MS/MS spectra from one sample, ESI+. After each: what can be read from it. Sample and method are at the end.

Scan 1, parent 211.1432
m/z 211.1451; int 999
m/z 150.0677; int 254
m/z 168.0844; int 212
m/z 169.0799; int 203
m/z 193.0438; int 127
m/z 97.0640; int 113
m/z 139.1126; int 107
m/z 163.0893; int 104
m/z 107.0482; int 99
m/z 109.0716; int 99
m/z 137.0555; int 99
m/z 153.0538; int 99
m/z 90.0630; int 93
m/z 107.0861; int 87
Ion formula probably C11H19N2O2+. This scan alone may not settle the call. Retention time: 9.1 min.

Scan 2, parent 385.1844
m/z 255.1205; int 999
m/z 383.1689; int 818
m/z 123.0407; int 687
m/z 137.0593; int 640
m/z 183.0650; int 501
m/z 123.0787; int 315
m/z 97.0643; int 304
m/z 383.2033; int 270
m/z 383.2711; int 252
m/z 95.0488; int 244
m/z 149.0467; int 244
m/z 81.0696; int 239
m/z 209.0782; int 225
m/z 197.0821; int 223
Small ions: 81.0696 C6H9+. Retention time: 9.1 min.

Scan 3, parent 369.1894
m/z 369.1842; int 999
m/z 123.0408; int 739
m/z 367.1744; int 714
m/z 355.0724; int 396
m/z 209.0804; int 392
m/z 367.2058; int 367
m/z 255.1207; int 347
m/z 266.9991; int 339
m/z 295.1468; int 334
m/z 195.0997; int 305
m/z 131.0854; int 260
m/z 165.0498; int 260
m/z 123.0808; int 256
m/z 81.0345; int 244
Small ions: 131.0854 C10H11+, 81.0345 C5H5O+. Retention time: 9.1 min.

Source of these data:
Organism or sample type: Eggerthella lenta
MS platform: maXis
Preparation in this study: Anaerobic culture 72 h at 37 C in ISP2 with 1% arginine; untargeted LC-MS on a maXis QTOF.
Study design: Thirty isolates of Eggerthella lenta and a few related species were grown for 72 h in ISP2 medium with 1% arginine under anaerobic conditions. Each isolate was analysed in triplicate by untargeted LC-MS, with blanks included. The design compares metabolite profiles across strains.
Run details: time: 72 h; strain: DSM2243UCSF; method: maXis; medium: ISP2 with 1% arginine; setting: anaerobic, 37 C
Title: UCSF E lenta cultures of 30 isolates
Repository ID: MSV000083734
